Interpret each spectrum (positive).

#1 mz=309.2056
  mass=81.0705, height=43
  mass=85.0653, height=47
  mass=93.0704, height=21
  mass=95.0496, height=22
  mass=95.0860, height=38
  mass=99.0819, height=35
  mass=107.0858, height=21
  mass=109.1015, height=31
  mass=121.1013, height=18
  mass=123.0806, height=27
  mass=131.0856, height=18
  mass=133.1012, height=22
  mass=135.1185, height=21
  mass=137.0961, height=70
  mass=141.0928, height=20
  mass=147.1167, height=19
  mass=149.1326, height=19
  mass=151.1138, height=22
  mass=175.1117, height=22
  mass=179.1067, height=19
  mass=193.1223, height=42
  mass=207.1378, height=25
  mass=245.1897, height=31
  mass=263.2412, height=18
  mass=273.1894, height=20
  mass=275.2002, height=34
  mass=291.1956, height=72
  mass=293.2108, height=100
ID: Ion formula C18H29O4+; adduct and structure open. (p = 1.00). It comes off at 4.9 min.
Assigned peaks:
- 291.1956 C18H27O3+ loss of H2O
- 245.1897 C17H25O+ loss of CH2O2 + H2O
- 207.1378 C13H19O2+
- 193.1223 C12H17O2+
- 179.1067 C11H15O2+
- 175.1117 C12H15O+
- 149.1326 C11H17+
- 147.1167 C11H15+
- 137.0961 C9H13O+
- 133.1012 C10H13+
- 131.0856 C10H11+
- 123.0806 C8H11O+
- 109.1015 C8H13+
- 107.0858 C8H11+
- 95.0860 C7H11+
- 95.0496 C6H7O+
- 93.0704 C7H9+
- 85.0653 C5H9O+
- 81.0705 C6H9+

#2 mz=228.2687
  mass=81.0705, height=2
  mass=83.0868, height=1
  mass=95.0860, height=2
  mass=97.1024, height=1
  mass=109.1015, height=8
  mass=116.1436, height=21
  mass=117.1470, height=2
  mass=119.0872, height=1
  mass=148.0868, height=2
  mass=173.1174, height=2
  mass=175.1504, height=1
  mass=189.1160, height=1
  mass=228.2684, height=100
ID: Ion formula C15H34N+; adduct and structure open. A better scan would help confirm this. (p = 0.95). It comes off at 4.9 min.
Assigned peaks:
- 228.2684 C15H34N+ (precursor)
- 116.1436 C7H18N+

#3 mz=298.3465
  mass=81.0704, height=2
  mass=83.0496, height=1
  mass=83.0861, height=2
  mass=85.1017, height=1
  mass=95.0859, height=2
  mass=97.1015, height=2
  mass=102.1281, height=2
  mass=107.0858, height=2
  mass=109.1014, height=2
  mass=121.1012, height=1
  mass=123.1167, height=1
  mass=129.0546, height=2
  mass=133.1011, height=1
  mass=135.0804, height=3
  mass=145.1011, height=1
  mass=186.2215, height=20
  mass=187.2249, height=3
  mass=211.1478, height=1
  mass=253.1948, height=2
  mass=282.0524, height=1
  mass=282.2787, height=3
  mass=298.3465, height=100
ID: Tentative composition C20H44N+. (p = 0.78). It comes off at 5.0 min.
Assigned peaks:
- 298.3465 C20H44N+ (precursor)
- 186.2215 C12H28N+
- 102.1281 C6H16N+
- 97.1015 C7H13+
- 85.1017 C6H13+
- 83.0861 C6H11+

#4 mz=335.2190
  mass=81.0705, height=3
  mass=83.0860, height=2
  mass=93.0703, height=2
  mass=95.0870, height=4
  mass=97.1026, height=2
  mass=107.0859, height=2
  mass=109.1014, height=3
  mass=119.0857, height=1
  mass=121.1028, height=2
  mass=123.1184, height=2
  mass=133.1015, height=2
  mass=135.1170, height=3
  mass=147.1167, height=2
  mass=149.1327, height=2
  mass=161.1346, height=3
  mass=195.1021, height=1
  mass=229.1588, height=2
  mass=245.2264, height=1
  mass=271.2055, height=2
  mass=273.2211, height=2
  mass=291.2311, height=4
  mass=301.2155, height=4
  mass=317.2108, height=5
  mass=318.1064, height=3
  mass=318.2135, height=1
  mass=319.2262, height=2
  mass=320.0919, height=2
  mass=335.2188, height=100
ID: Tentatively the lipid FA 18:2;O2 (C18H32O4, [M+Na]+). It comes off at 5.0 min.

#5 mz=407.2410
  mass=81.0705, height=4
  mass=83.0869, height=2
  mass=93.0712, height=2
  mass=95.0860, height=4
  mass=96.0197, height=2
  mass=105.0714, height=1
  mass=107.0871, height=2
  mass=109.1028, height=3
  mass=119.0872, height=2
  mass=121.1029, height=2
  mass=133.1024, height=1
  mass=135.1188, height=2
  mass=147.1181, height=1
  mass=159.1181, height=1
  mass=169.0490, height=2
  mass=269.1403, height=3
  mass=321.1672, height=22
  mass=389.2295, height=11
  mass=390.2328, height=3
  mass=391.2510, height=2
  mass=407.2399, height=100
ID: Fragments with one fitting formula: 147.1181 C11H15+, 95.0860 C7H11+, 81.0705 C6H9+. It comes off at 5.1 min.

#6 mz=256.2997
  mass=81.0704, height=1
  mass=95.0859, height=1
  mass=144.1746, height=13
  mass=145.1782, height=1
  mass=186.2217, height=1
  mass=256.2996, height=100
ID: Ion formula C17H38N+; adduct and structure open. A better scan would help confirm this. (p = 0.96). It comes off at 5.1 min.
Assigned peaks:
- 256.2996 C17H38N+ (precursor)
- 186.2217 C12H28N+ loss of C5H10
- 144.1746 C9H22N+

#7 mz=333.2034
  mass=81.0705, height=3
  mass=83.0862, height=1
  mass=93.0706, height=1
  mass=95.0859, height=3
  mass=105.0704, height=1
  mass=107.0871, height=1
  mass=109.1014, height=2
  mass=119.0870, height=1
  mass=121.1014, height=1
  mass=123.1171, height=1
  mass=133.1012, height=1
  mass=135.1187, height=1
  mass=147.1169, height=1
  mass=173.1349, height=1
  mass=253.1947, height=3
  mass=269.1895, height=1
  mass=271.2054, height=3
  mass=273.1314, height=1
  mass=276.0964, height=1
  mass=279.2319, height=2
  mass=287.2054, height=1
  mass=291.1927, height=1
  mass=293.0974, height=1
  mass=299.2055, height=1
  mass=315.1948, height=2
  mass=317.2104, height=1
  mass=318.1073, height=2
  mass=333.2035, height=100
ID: Tentative composition C18H30NaO4+. (p = 0.80). It comes off at 5.1 min.
Assigned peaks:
- 333.2035 C18H30NaO4+ (precursor)
- 315.1948 C18H28NaO3+ loss of H2O
- 291.1927 C16H28NaO3+ loss of C2H2O
- 271.2054 C17H28NaO+ loss of CH2O3
- 269.1895 C17H26NaO+ loss of CH2O2 + H2O
- 147.1169 C11H15+
- 133.1012 C10H13+
- 123.1171 C9H15+
- 109.1014 C8H13+
- 105.0704 C8H9+
- 95.0859 C7H11+
- 93.0706 C7H9+
- 83.0862 C6H11+
- 81.0705 C6H9+

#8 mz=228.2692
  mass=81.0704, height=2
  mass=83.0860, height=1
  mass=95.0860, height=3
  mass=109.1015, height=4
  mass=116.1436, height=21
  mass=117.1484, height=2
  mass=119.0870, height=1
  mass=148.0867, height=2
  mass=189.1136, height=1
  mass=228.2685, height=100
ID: Ion formula C15H34N+; adduct and structure open. Class: Organonitrogen compounds. A better scan would help confirm this. (p = 0.95). It comes off at 5.1 min.
Assigned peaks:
- 228.2685 C15H34N+ (precursor)
- 116.1436 C7H18N+
- 83.0860 C6H11+

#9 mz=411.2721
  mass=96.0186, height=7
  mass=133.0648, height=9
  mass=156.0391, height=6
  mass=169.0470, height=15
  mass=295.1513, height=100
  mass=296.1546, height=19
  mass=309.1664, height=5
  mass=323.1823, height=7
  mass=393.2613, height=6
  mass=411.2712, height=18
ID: C21H40NaO6+; most likely C21H40O6 as [M+Na]+. No structure assigned. This ion alone may not settle the call. (p = 0.80). It comes off at 5.2 min.
Assigned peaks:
- 411.2712 C21H40NaO6+ (precursor)
- 393.2613 C21H38NaO5+ loss of H2O
- 323.1823 C16H28NaO5+ loss of C5H12O
- 309.1664 C15H26NaO5+
- 295.1513 C14H24NaO5+
- 169.0470 C6H10NaO4+
- 133.0648 C9H9O+

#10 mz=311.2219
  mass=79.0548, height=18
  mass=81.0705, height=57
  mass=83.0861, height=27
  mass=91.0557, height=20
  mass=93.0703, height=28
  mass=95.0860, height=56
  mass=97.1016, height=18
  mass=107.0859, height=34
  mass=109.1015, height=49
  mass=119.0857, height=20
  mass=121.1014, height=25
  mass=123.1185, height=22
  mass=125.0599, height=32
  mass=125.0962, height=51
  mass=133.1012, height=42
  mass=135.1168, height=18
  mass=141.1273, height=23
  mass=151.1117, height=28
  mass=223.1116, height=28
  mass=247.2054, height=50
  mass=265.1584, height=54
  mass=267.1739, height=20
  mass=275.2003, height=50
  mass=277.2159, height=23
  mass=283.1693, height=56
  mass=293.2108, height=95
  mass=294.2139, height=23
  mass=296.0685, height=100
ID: Ion formula C18H31O4+; adduct and structure open. (p = 0.99). It comes off at 5.2 min.
Assigned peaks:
- 293.2108 C18H29O3+ loss of H2O
- 275.2003 C18H27O2+ loss of 2 H2O
- 247.2054 C17H27O+ loss of CH2O2 + H2O
- 151.1117 C10H15O+
- 141.1273 C9H17O+
- 135.1168 C10H15+
- 133.1012 C10H13+
- 125.0962 C8H13O+
- 125.0599 C7H9O2+
- 119.0857 C9H11+
- 109.1015 C8H13+
- 107.0859 C8H11+
- 97.1016 C7H13+
- 95.0860 C7H11+
- 93.0703 C7H9+
- 83.0861 C6H11+
- 81.0705 C6H9+
- 79.0548 C6H7+

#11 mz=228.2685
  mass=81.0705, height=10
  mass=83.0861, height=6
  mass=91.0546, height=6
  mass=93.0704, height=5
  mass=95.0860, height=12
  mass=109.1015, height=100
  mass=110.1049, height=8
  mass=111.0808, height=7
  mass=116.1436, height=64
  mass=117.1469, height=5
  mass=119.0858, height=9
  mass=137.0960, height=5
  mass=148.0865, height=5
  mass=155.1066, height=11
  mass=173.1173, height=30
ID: Fragments with one fitting formula: 116.1436 C7H18N+. It comes off at 5.2 min.

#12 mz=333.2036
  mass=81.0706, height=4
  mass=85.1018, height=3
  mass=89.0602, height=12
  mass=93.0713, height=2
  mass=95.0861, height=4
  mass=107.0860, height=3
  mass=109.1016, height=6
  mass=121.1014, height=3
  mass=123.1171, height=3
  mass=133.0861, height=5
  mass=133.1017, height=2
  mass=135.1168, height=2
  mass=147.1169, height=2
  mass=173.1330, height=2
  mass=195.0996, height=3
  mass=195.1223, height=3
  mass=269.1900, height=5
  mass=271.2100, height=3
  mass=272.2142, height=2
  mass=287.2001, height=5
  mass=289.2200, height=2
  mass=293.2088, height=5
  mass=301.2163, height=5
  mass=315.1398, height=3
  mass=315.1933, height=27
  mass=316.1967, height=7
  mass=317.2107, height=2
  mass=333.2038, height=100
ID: Tentative composition C18H30NaO4+. (p = 0.75). It comes off at 5.2 min.
Assigned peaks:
- 333.2038 C18H30NaO4+ (precursor)
- 315.1933 C18H28NaO3+ loss of H2O
- 287.2001 C17H28NaO2+ loss of CH2O2
- 195.0996 C9H16NaO3+
- 173.1330 C13H17+
- 147.1169 C11H15+
- 135.1168 C10H15+
- 133.1017 C10H13+
- 123.1171 C9H15+
- 109.1016 C8H13+
- 107.0860 C8H11+
- 95.0861 C7H11+
- 85.1018 C6H13+
- 81.0706 C6H9+

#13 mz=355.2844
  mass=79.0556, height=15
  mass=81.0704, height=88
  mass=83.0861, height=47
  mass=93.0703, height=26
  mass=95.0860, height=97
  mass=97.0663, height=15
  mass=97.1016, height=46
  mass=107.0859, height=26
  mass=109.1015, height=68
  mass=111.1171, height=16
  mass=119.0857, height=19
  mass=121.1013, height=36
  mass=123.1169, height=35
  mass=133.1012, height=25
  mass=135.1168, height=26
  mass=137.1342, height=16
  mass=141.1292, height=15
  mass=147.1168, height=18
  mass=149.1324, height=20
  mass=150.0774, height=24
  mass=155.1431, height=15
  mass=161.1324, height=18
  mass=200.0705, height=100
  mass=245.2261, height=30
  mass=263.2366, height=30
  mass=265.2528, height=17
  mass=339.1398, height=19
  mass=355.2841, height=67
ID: Ion formula C21H39O4+; adduct and structure open. (p = 1.00). It comes off at 5.3 min.
Assigned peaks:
- 355.2841 C21H39O4+ (precursor)
- 265.2528 C18H33O+ loss of C3H6O3
- 263.2366 C18H31O+ loss of C3H8O3
- 245.2261 C18H29+
- 161.1324 C12H17+
- 155.1431 C10H19O+
- 149.1324 C11H17+
- 147.1168 C11H15+
- 135.1168 C10H15+
- 133.1012 C10H13+
- 123.1169 C9H15+
- 119.0857 C9H11+
- 111.1171 C8H15+
- 109.1015 C8H13+
- 107.0859 C8H11+
- 97.1016 C7H13+
- 95.0860 C7H11+
- 93.0703 C7H9+
- 83.0861 C6H11+
- 81.0704 C6H9+

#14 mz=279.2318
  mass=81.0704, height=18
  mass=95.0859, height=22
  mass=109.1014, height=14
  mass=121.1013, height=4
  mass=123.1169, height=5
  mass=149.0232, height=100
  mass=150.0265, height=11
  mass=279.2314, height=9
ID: Ion formula C18H31O2+; adduct and structure open. Much of the strong signal is not assigned to this ion. It comes off at 5.3 min.

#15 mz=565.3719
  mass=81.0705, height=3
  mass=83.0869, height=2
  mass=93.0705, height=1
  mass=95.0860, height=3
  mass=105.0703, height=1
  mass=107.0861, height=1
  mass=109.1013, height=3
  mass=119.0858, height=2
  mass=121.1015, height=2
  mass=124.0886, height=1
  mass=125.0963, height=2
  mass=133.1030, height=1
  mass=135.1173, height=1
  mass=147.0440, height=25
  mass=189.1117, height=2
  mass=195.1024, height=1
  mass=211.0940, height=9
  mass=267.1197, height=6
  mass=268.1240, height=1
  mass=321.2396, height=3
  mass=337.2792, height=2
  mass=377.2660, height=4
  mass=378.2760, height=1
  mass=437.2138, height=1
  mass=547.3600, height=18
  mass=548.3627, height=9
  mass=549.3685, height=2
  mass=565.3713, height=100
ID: Tentative composition C30H54NaO8+. (p = 0.70). It comes off at 5.4 min.
Assigned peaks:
- 565.3713 C30H54NaO8+ (precursor)
- 547.3600 C30H52NaO7+ loss of H2O
- 437.2138 C21H34NaO8+
- 377.2660 C21H38NaO4+
- 321.2396 C18H34NaO3+
- 267.1197 C12H20NaO5+
- 211.0940 C9H16NaO4+
- 195.1024 C11H15O3+
- 189.1117 C9H17O4+
- 147.0440 C9H7O2+
- 135.1173 C10H15+
- 125.0963 C8H13O+
- 119.0858 C9H11+
- 109.1013 C8H13+
- 107.0861 C8H11+
- 105.0703 C8H9+
- 95.0860 C7H11+
- 93.0705 C7H9+
- 81.0705 C6H9+

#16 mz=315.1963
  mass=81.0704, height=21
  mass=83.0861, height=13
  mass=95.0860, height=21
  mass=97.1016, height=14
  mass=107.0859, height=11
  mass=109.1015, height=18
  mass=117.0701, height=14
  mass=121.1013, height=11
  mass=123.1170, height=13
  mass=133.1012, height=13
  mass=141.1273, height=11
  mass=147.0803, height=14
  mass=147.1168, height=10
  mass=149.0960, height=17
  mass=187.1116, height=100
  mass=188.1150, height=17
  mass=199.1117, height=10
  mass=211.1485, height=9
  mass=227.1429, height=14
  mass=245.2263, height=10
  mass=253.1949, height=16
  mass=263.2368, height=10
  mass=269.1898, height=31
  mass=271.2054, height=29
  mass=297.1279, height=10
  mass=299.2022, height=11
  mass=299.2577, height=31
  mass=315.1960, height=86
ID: [M+H]+ of C20H26O3; probably CC(C)c1ccc2c(c1)C(=O)CC1C(C)(C(=O)O)CCCC21C or a near isomer. Class: Prenol lipids. (p = 0.73). It comes off at 5.5 min.
Ranked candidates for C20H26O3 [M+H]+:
- CC(C)c1ccc2c(c1)C(=O)CC1C(C)(C(=O)O)CCCC21C, p=25%
- 12-Oxograndiflorenic acid, C=C1CC23CCC4C(C)(C(=O)O)CCCC4(C)C2=CC(=O)C1C3, p=4%
- CC(C)c1ccc2c(c1)C(=O)CC1C(C)(OC=O)CCCC21C, p=4%
- CC(C)c1ccc2c(c1)C(=O)CC1(C)C(C(=O)O)CCCC21C, p=3%
- other, p=64%
Assigned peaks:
- 315.1960 C20H27O3+ (precursor)
- 271.2054 C19H27O+ loss of CO2
- 269.1898 C19H25O+ loss of CH2O2
- 253.1949 C19H25+ loss of CH2O3
- 227.1429 C16H19O+ loss of C4H8O2
- 211.1485 C16H19+
- 199.1117 C14H15O+
- 187.1116 C13H15O+
- 149.0960 C10H13O+
- 147.1168 C11H15+
- 147.0803 C10H11O+
- 141.1273 C9H17O+
- 133.1012 C10H13+
- 123.1170 C9H15+
- 117.0701 C9H9+
- 109.1015 C8H13+
- 107.0859 C8H11+
- 97.1016 C7H13+
- 95.0860 C7H11+
- 83.0861 C6H11+
- 81.0704 C6H9+

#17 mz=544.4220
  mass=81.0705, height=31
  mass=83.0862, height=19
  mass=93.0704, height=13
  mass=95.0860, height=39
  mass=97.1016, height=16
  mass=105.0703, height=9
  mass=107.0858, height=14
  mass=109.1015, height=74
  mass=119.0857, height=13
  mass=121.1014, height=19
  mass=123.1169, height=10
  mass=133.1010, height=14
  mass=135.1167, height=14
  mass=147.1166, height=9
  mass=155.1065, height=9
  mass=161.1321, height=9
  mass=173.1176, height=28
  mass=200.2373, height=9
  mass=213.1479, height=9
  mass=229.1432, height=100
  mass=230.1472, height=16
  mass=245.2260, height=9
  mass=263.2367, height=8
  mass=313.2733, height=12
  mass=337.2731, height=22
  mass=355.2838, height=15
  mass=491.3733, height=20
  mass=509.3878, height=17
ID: Tentative composition C30H58NO7+. It comes off at 5.7 min.
Assigned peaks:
- 509.3878 C30H53O6+ loss of H2O + NH3
- 491.3733 C30H51O5+ loss of 2 H2O + NH3
- 355.2838 C21H39O4+
- 337.2731 C21H37O3+
- 313.2733 C19H37O3+
- 263.2367 C18H31O+
- 245.2260 C18H29+
- 229.1432 C12H21O4+
- 213.1479 C12H21O3+
- 200.2373 C13H30N+
- 173.1176 C9H17O3+
- 161.1321 C12H17+
- 155.1065 C9H15O2+
- 147.1166 C11H15+
- 135.1167 C10H15+
- 133.1010 C10H13+
- 123.1169 C9H15+
- 119.0857 C9H11+
- 109.1015 C8H13+
- 107.0858 C8H11+
- 105.0703 C8H9+
- 97.1016 C7H13+
- 95.0860 C7H11+
- 93.0704 C7H9+
- 83.0862 C6H11+
- 81.0705 C6H9+

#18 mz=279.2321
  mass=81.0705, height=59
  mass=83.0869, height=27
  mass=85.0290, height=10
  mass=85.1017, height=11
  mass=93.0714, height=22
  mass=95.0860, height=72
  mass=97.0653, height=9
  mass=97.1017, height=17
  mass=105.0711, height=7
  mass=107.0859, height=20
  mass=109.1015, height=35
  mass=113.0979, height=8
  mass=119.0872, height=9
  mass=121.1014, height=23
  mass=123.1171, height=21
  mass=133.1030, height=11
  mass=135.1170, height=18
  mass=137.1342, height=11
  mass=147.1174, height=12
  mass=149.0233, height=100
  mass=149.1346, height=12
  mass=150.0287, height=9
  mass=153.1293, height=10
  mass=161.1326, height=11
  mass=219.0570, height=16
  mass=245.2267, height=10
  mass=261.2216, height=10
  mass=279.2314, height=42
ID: Ion formula C18H31O2+; adduct and structure open. Class: Fatty Acyls. May be an in-source fragment. (p = 1.00). It comes off at 5.7 min.
Assigned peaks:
- 279.2314 C18H31O2+ (precursor)
- 261.2216 C18H29O+ loss of H2O
- 161.1326 C12H17+
- 147.1174 C11H15+
- 135.1170 C10H15+
- 123.1171 C9H15+
- 109.1015 C8H13+
- 107.0859 C8H11+
- 105.0711 C8H9+
- 97.1017 C7H13+
- 97.0653 C6H9O+
- 95.0860 C7H11+
- 85.1017 C6H13+
- 85.0290 C4H5O2+
- 81.0705 C6H9+

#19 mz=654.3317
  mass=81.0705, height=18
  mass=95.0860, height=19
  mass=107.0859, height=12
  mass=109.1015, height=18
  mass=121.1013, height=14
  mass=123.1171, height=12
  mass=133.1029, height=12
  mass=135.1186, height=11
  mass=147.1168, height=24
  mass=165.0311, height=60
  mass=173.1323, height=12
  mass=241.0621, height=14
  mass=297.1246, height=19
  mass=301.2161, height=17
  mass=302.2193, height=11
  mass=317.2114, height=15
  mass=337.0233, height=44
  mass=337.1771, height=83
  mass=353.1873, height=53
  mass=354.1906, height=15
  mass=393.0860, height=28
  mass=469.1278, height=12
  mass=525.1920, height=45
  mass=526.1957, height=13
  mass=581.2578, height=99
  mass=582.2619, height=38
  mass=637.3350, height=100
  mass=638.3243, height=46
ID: Tentative composition C33H54NO8P2+. A better scan would help confirm this. It comes off at 5.7 min.

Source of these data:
Organism listed for the study: Homo sapiens
Acquired on: Q Exactive
Study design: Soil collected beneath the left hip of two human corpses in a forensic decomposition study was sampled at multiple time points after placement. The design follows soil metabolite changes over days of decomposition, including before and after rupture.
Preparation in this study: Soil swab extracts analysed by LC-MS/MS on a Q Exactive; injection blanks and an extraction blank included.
Time: 12 days since placement
Treatment: corpse decomposition
Health: post rupture
Material: soil beneath corpse left hip
Setting: pine forest
Data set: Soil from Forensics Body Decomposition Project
